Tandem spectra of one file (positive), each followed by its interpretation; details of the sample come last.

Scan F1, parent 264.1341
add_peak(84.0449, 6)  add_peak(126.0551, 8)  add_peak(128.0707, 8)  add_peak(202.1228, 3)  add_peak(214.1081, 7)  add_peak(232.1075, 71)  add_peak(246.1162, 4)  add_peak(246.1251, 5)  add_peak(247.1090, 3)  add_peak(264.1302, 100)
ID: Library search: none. No confident formula. Neutral losses: CH4O to 232.1075. Low-mass fragments fit 128.0707 C6H10NO2+, 126.0551 C6H8NO2+, 84.0449 C4H6NO+. Eluted at 1.7 min.

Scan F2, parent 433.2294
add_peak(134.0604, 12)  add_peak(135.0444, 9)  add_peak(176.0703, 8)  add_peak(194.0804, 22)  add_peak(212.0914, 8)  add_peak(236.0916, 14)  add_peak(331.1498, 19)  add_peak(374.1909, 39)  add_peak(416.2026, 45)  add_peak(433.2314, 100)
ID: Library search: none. No confident formula. Eluted at 1.8 min.

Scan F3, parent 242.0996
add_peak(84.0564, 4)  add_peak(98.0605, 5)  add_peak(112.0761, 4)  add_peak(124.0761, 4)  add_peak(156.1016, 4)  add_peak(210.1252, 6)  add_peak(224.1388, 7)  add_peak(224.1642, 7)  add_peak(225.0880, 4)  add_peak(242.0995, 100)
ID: Likely formula C9H17NO5 ([M+Na]+, ion C9H17NNaO5+). Likely class: Organooxygen compounds. This ion alone may not settle the call. Confidence 0.93. Eluted at 1.8 min.

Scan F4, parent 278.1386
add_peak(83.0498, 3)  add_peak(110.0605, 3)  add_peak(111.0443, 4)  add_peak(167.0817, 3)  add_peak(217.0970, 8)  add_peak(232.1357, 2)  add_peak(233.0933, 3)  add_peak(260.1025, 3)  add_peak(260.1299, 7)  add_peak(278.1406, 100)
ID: Fragment formulas: 111.0443 C6H7O2+, 110.0605 C6H8NO+, 83.0498 C5H7O+. Tentative composition C15H20NO4+. Confidence 0.78. Eluted at 1.8 min.

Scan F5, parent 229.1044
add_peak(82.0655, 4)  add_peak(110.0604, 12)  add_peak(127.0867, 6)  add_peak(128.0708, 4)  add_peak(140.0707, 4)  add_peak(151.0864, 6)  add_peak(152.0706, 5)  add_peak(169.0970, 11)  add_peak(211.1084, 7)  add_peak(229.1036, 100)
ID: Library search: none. No confident formula. Low-mass fragments fit 127.0867 C6H11N2O+, 110.0604 C6H8NO+, 82.0655 C5H8N+. Eluted at 1.8 min.

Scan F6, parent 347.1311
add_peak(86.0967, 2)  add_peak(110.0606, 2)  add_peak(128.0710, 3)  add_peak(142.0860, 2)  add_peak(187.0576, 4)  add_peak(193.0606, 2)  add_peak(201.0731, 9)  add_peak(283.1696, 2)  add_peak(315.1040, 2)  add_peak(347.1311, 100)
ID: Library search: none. No confident formula. Neutral losses: C6H10O4 to 201.0731. Low-mass fragments fit 128.0710 C6H10NO2+, 110.0606 C6H8NO+, 86.0967 C5H12N+. Eluted at 1.8 min.

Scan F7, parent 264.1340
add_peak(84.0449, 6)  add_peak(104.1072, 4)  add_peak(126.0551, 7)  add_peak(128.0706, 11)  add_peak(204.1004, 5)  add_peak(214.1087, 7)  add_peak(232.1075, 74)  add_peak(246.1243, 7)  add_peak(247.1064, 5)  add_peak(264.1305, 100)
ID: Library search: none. No confident formula. Neutral losses: CH4O to 232.1075. Low-mass fragments fit 128.0706 C6H10NO2+, 126.0551 C6H8NO2+, 104.1072 C5H14NO+, 84.0449 C4H6NO+. Eluted at 1.8 min.

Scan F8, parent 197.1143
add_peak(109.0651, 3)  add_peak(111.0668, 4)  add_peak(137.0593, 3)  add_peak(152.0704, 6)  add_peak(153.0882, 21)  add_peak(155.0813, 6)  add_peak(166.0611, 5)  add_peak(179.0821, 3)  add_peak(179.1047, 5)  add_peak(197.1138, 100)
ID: Likely formula C7H12N6O ([M+H]+, ion C7H13N6O+). Confidence 0.85. Eluted at 1.9 min.
Candidates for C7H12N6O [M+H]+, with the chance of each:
  6-morpholin-4-yl-1,3,5-triazine-2,4-diamine, Nc1nc(N)nc(N2CCOCC2)n1, p=13%
  not listed, p=87%

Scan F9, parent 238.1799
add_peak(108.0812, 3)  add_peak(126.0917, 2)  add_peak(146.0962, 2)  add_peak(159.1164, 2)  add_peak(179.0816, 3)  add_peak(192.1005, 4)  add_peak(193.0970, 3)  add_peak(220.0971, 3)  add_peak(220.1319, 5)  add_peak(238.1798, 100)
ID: Peaks explained: 126.0917 C7H12NO+, 108.0812 C7H10N+. Tentative composition C14H24NO2+. Eluted at 1.9 min.

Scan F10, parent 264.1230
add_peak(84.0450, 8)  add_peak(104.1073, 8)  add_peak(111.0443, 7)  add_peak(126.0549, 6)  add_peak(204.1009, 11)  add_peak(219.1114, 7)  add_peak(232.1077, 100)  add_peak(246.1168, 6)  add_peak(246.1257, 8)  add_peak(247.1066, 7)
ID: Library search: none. No confident formula. Low-mass fragments fit 126.0549 C6H8NO2+, 111.0443 C6H7O2+, 84.0450 C4H6NO+. Eluted at 1.9 min.

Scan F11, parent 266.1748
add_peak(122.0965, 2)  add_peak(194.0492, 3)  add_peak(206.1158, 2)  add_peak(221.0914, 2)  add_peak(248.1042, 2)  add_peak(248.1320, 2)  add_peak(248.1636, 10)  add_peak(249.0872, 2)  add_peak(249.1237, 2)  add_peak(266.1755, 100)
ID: Composition C15H24NO3+; not identified further. Eluted at 1.9 min.

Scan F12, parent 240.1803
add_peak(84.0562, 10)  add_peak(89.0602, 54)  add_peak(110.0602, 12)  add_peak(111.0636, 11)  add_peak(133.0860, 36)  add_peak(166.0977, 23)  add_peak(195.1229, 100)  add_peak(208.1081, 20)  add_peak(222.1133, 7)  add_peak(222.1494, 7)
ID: Tentative composition C10H26NO5+. Confidence 0.67. Eluted at 1.9 min.

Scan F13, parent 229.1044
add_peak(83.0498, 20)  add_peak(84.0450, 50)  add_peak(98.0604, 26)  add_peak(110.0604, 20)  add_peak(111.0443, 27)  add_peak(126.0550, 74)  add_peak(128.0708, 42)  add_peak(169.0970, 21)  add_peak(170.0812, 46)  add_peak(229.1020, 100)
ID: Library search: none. No confident formula. Low-mass fragments fit 110.0604 C6H8NO+, 98.0604 C5H8NO+. Eluted at 2.0 min.

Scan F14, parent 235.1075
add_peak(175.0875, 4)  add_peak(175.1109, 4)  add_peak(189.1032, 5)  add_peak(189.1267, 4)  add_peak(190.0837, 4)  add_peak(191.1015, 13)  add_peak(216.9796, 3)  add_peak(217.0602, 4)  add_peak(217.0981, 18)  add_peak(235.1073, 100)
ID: Main product ions: 217.0981 C12H13N2O2+, 189.1032 C11H13N2O+, 175.0875 C10H11N2O+. Likely formula C12H14N2O3 ([M+H]+, ion C12H15N2O3+). Confidence 0.86. Eluted at 2.0 min.

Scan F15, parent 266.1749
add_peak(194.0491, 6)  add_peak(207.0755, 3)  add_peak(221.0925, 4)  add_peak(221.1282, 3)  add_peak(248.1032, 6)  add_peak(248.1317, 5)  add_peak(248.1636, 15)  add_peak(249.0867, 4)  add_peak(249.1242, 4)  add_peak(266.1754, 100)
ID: Composition C15H24NO3+; not identified further. Eluted at 2.0 min.

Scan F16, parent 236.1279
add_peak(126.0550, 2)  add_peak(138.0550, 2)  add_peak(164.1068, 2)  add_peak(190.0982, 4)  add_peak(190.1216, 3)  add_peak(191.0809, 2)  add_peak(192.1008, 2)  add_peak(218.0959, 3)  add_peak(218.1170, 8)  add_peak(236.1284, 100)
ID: Fragment formulas: 164.1068 C10H14NO+, 138.0550 C7H8NO2+, 126.0550 C6H8NO2+. Composition C13H18NO3+; not identified further. Eluted at 2.0 min.

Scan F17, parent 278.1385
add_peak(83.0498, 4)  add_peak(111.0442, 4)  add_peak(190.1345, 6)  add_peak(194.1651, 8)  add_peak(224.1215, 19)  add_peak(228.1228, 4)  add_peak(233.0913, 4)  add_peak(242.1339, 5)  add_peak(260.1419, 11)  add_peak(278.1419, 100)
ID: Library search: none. No confident formula. Low-mass fragments fit 111.0442 C6H7O2+, 83.0498 C5H7O+. Eluted at 2.1 min.

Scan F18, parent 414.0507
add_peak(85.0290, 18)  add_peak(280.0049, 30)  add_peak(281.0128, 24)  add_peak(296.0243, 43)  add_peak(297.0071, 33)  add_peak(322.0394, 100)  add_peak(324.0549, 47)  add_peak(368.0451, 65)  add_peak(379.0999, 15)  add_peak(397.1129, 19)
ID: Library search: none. No confident formula. Low-mass fragments fit 85.0290 C4H5O2+. Eluted at 2.1 min.

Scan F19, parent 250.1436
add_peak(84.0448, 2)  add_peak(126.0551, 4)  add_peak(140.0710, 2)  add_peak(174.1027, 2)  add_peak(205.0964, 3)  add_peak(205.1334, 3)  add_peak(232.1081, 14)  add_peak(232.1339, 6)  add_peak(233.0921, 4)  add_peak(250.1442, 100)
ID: Fragments: 232.1339 C14H18NO2+, 126.0551 C6H8NO2+. Composition C14H20NO3+; not identified further. Eluted at 2.1 min.

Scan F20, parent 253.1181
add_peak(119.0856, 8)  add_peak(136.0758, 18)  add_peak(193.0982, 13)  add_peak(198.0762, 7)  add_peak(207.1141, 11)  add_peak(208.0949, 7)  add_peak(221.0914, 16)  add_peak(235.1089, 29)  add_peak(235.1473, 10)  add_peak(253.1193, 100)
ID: Likely formula C12H16N2O4 ([M+H]+, ion C12H17N2O4+). Confidence 0.71. Eluted at 2.1 min.

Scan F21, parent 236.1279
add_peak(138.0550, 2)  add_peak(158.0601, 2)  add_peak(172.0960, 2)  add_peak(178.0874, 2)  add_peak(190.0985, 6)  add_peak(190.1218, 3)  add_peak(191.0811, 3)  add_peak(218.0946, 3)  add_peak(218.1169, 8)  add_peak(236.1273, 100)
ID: Fragment formulas: 178.0874 C10H12NO2+, 158.0601 C10H8NO+, 138.0550 C7H8NO2+. Composition C13H18NO3+; not identified further. Eluted at 2.1 min.

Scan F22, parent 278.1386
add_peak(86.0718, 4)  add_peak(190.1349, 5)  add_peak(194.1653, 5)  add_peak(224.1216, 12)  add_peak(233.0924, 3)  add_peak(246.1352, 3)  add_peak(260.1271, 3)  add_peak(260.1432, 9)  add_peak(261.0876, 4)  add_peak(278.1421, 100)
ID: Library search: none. No confident formula. Low-mass fragments fit 86.0718 C3H8N3+. Eluted at 2.2 min.

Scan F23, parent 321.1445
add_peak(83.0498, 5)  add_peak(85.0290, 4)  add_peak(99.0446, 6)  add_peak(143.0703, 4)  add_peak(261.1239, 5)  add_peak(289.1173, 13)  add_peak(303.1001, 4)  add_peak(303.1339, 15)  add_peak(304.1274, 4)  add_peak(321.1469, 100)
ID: Likely formula C16H20N2O5 ([M+H]+, ion C16H21N2O5+). Confidence 0.82. Eluted at 2.2 min.
Candidates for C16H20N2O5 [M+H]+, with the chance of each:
  COCCNC(=O)c1onc(-c2ccc(OC)cc2)c1C(C)O, p=20%
  COCCNC(=O)c1c(-c2ccc(OC)cc2)noc1C(C)O, p=10%
  not listed, p=70%

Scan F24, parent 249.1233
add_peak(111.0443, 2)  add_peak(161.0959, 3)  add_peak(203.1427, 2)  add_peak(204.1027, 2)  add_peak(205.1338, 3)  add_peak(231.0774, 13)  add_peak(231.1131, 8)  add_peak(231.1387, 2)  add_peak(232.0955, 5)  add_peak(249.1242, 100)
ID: Assigned ions: 231.1131 C13H15N2O2+, 205.1338 C12H17N2O+, 111.0443 C6H7O2+. Composition C13H17N2O3+; not identified further. Confidence 0.99. Eluted at 2.2 min.

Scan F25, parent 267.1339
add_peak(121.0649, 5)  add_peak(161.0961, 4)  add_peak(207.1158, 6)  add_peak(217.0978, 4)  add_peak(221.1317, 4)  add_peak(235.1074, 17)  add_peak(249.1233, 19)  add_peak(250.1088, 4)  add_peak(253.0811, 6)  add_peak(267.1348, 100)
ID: Likely formula C13H18N2O4 ([M+H]+, ion C13H19N2O4+). This scan alone may not settle the call. Confidence 0.79. Eluted at 2.2 min.

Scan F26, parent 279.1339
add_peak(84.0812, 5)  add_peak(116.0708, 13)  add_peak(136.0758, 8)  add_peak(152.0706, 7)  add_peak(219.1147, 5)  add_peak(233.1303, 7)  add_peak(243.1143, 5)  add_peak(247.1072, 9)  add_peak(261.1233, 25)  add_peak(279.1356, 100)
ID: Tentative composition C14H19N2O4+. Confidence 0.81. Eluted at 2.3 min.

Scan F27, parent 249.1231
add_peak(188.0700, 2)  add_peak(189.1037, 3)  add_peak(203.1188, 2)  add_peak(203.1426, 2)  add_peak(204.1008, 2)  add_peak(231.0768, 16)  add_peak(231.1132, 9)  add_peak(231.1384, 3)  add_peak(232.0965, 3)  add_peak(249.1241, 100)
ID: Composition C13H17N2O3+; not identified further. Eluted at 2.3 min.

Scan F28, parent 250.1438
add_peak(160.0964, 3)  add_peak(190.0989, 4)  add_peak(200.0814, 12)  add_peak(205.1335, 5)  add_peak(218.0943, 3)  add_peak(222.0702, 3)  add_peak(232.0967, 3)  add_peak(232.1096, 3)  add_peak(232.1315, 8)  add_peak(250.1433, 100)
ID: Composition C14H20NO3+; not identified further. This scan alone may not settle the call. Eluted at 2.3 min.

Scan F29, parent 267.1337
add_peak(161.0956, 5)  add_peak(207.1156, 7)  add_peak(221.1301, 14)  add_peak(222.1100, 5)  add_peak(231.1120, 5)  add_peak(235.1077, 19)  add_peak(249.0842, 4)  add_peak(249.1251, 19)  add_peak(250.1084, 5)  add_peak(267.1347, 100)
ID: Likely formula C13H18N2O4 ([M+H]+, ion C13H19N2O4+). Confidence 0.80. Eluted at 2.3 min.
Candidates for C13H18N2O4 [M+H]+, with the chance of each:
  COc1cc(OC)nc(C2CCCCC2C(=O)O)n1, p=29%
  Atransfusarin, COC(=O)CNC(=O)c1ccc(CCC(C)O)cn1, p=4%
  CCc1nc(CCC(=O)OC)cnc1CCC(=O)O (in silico), p=3%
  not listed, p=64%

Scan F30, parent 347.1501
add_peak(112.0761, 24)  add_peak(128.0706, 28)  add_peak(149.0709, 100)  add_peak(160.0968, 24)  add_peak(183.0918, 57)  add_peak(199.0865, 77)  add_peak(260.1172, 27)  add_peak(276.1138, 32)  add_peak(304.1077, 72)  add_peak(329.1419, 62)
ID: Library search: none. No confident formula. Neutral losses: H2O to 329.1419. Low-mass fragments fit 128.0706 C6H10NO2+, 112.0761 C6H10NO+. Eluted at 2.4 min.

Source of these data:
Source given for the study: environmental samples
Acquired on: Q Exactive
Preparation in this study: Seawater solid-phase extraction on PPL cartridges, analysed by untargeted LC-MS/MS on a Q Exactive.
Extract: PPL solid-phase extraction
Material: coastal sea water DOM
Dataset: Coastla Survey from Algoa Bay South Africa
